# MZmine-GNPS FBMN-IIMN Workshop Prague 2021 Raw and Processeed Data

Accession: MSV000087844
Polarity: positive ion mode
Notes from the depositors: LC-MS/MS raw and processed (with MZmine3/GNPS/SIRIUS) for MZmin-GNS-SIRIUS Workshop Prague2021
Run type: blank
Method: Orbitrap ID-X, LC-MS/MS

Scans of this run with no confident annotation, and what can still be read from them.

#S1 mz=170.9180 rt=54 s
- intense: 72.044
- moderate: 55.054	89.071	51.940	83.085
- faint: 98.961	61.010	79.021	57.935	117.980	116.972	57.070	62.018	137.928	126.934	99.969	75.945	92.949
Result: Formula: undetermined. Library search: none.

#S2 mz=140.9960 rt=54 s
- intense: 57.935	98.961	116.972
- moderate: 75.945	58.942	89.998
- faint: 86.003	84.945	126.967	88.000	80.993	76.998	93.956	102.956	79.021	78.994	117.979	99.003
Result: Reads as inorganic or metal-containing ion. Confidence 0.80.

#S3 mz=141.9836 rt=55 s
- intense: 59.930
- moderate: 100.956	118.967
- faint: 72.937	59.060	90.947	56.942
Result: Reads as inorganic or metal-containing ion. Confidence 0.80.
